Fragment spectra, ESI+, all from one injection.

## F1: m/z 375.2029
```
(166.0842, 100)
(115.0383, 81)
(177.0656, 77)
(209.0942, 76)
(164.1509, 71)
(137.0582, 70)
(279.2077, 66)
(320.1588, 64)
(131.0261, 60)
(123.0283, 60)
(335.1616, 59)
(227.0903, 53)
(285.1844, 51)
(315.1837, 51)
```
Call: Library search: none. No formula scored well. Mass differences fit C2H4O2 to 315.1837. By mass alone: 115.0383 C5H7O3+.

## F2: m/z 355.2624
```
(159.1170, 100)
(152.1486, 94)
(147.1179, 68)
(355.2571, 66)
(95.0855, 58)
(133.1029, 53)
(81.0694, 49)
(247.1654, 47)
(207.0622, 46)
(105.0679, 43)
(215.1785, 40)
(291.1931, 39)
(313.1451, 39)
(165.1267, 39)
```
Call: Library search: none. No formula scored well. By mass alone: 159.1170 C12H15+, 95.0855 C7H11+, 81.0694 C6H9+.

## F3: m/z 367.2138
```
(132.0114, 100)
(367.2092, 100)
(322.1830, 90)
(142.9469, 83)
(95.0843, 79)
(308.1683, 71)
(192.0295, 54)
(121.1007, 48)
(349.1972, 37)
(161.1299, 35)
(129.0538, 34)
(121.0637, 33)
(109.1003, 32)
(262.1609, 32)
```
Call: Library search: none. No formula scored well. By mass alone: 121.1007 C9H13+, 109.1003 C8H13+.

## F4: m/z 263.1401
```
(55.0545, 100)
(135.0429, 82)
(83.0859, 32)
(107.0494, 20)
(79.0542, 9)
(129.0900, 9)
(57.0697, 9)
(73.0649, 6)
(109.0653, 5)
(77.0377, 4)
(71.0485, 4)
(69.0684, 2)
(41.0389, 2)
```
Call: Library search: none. No formula scored well. By mass alone: 107.0494 C7H7O+, 83.0859 C6H11+, 79.0542 C6H7+, 73.0649 C4H9O+, 57.0697 C4H9+, 55.0545 C4H7+.

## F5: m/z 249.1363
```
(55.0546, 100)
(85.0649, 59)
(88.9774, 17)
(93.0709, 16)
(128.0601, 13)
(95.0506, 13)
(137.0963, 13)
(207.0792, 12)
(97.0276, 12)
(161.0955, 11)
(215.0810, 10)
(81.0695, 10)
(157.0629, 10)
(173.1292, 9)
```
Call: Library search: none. No formula scored well. By mass alone: 85.0649 C5H9O+, 81.0695 C6H9+, 55.0546 C4H7+.

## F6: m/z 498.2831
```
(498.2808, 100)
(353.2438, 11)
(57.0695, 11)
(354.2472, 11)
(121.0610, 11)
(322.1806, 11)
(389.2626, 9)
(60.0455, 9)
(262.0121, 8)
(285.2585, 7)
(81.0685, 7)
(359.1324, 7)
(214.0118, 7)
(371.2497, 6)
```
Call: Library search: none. No formula scored well. By mass alone: 57.0695 C4H9+.

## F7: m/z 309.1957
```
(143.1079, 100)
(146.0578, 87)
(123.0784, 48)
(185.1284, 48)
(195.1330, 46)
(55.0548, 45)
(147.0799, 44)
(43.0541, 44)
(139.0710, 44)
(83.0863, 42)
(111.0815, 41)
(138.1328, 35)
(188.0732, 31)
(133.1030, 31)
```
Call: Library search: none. No formula scored well. By mass alone: 55.0548 C4H7+, 43.0541 C3H7+.

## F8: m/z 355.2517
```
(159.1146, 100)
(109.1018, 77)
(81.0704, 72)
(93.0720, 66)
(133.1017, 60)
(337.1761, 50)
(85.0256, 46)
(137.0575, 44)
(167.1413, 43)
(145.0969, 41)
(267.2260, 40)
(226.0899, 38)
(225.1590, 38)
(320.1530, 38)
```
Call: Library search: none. No formula scored well. By mass alone: 145.0969 C6H13N2O2+, 133.1017 C10H13+, 109.1018 C8H13+, 81.0704 C6H9+.

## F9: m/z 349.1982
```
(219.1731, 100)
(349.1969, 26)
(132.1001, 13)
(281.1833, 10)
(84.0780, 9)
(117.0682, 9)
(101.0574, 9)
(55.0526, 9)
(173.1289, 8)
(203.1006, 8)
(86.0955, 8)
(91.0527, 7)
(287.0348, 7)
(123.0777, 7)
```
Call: Best ion formula, uncertain: C20H29O5+. The call may need more than this one scan. (p = 0.57).
Fragment ions: 349.1969 C20H29O5+ precursor; 219.1731 C15H23O+

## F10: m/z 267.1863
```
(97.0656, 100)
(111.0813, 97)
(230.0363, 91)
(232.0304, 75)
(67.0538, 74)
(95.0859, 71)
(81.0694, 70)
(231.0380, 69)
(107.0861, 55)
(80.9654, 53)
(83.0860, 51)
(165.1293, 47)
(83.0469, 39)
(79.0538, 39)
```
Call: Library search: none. No formula scored well. By mass alone: 107.0861 C8H11+, 95.0859 C7H11+, 83.0860 C6H11+, 81.0694 C6H9+, 79.0538 C6H7+, 67.0538 C5H7+.

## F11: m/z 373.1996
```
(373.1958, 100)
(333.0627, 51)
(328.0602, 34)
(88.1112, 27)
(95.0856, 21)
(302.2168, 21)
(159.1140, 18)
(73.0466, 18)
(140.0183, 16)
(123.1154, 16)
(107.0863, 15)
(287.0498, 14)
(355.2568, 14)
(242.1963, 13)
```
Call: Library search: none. No formula scored well. By mass alone: 95.0856 C7H11+, 88.1112 C5H14N+.

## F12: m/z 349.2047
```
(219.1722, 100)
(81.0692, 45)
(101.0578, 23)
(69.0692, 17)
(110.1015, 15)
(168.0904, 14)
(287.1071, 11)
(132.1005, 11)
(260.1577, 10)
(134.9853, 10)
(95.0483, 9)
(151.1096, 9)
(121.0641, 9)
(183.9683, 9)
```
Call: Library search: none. No formula scored well. By mass alone: 81.0692 C6H9+, 69.0692 C5H9+.

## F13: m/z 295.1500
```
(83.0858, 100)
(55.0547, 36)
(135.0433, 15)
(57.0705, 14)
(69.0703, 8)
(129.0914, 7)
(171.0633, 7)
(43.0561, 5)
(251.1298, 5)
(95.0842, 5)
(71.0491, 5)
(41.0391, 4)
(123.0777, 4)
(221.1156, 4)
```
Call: Best ion formula, uncertain: C14H24NaO5+. The call may need more than this one scan. (p = 0.53).
Fragment ions: 171.0633 C6H12NaO4+; 135.0433 C8H7O2+; 129.0914 C7H13O2+; 83.0858 C6H11+; 71.0491 C4H7O+; 69.0703 C5H9+; 57.0705 C4H9+; 55.0547 C4H7+; 41.0391 C3H5+
Structure candidates for C14H24O5 [M+Na]+, most likely first: CC(=O)OC1CC(C(C)(C)O)C(OC(C)=O)CC1C (0.14); not listed (0.86)

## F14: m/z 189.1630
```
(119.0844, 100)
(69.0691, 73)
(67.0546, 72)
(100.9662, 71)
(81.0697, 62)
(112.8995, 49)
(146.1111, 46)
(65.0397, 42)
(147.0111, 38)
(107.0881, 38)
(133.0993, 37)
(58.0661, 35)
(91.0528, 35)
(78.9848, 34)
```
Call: Best ion formula, uncertain: C14H21+. Much of the strong signal is not assigned to this ion.

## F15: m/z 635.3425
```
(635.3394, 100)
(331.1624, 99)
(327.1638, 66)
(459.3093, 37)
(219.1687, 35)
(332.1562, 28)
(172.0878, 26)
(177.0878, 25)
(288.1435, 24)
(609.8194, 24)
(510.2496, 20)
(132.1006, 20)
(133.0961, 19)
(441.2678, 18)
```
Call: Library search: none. No formula scored well. Mass differences fit C6H8O6 to 459.3093.

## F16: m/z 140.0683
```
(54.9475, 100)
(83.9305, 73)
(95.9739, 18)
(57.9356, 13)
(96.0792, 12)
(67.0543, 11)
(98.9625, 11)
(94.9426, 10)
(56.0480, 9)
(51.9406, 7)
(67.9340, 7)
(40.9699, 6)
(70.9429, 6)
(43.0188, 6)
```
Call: Reads as inorganic or metal-containing ion. A better scan would help confirm this. (p = 0.76).

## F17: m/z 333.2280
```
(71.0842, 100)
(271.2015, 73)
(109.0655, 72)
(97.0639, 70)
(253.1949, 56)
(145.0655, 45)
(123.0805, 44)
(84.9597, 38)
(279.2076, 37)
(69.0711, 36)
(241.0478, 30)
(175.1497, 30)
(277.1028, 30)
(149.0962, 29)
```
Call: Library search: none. No formula scored well. By mass alone: 123.0805 C8H11O+.

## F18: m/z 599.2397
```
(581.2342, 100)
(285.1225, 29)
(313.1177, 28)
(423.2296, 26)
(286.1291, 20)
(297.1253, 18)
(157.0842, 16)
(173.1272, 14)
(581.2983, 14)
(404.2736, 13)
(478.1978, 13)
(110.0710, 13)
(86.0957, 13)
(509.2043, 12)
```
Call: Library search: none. No formula scored well. By mass alone: 110.0710 C5H8N3+, 86.0957 C5H12N+.

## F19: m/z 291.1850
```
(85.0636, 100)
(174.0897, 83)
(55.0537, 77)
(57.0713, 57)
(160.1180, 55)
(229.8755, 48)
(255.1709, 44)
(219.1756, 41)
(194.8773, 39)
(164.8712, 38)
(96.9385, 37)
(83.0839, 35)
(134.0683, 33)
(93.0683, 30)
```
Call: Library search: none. No formula scored well. By mass alone: 55.0537 C4H7+.

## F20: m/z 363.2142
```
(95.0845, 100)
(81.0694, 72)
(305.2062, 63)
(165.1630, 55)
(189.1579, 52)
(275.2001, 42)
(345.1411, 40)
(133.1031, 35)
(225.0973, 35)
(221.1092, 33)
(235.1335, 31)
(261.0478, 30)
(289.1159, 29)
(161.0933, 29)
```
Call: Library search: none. No formula scored well. By mass alone: 165.1630 C12H21+, 81.0694 C6H9+.

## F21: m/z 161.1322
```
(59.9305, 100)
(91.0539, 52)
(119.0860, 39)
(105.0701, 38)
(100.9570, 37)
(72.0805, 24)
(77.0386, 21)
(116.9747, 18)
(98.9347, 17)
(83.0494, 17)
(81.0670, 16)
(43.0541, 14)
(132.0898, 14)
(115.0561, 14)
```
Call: Best ion formula, uncertain: C12H17+. Much of the strong signal is not assigned to this ion.

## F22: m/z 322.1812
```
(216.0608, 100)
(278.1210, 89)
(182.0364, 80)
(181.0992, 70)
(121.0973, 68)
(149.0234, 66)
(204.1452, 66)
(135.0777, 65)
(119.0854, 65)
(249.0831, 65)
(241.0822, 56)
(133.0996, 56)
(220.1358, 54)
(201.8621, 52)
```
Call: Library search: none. No formula scored well. By mass alone: 121.0973 C4H13N2O2+, 119.0854 C9H11+.

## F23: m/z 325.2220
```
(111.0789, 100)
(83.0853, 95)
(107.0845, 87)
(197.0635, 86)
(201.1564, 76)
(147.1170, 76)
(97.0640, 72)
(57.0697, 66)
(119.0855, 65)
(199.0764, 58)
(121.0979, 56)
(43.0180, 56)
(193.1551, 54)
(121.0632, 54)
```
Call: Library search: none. No formula scored well. By mass alone: 119.0855 C9H11+, 83.0853 C6H11+, 57.0697 C4H9+, 43.0180 C2H3O+.

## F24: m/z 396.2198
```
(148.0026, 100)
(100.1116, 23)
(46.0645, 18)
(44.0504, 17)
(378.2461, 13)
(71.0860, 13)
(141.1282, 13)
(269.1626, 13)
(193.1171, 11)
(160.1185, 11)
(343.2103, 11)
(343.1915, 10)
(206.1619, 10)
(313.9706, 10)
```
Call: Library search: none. No formula scored well. By mass alone: 100.1116 C6H14N+, 71.0860 C5H11+, 46.0645 C2H8N+.

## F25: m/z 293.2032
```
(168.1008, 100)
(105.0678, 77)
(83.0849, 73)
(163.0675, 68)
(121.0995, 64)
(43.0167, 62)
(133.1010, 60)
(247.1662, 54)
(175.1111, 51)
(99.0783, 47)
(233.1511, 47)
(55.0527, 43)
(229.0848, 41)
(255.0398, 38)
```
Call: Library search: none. No formula scored well. By mass alone: 133.1010 C10H13+, 83.0849 C6H11+.

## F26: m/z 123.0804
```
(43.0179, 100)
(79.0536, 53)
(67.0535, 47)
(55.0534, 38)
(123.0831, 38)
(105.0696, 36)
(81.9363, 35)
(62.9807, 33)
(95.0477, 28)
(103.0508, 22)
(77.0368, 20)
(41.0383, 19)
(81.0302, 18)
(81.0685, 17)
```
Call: C8H11O+; most likely C8H10O as [M+H]+. No structure assigned. (p = 0.77).
Fragment ions: 105.0696 C8H9+ (loss of H2O); 79.0536 C6H7+ (loss of C2H4O); 67.0535 C5H7+ (loss of C3H4O); 55.0534 C4H7+ (loss of C4H4O); 43.0179 C2H3O+ (loss of C6H8); 41.0383 C3H5+ (loss of C5H6O)

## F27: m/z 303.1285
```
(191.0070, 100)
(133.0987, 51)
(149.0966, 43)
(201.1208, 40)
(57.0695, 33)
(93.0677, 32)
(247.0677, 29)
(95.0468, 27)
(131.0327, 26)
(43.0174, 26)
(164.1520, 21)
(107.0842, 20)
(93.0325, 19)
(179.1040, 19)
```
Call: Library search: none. No formula scored well. By mass alone: 149.0966 C10H13O+, 57.0695 C4H9+, 43.0174 C2H3O+.

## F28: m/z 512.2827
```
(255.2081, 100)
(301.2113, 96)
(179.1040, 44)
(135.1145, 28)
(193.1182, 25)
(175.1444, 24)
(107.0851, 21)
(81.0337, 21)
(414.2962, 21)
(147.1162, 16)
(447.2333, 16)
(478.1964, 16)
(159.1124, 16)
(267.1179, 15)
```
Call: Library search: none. No formula scored well. By mass alone: 147.1162 C11H15+, 107.0851 C8H11+, 81.0337 C5H5O+.

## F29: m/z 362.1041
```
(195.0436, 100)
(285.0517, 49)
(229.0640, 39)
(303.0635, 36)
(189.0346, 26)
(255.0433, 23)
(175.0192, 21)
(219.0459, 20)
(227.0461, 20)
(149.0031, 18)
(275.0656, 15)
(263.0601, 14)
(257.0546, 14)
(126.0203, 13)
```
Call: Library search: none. No formula scored well.

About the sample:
Species: Homo sapiens
MS platform: 6545 Q-TOF LC/MS
Study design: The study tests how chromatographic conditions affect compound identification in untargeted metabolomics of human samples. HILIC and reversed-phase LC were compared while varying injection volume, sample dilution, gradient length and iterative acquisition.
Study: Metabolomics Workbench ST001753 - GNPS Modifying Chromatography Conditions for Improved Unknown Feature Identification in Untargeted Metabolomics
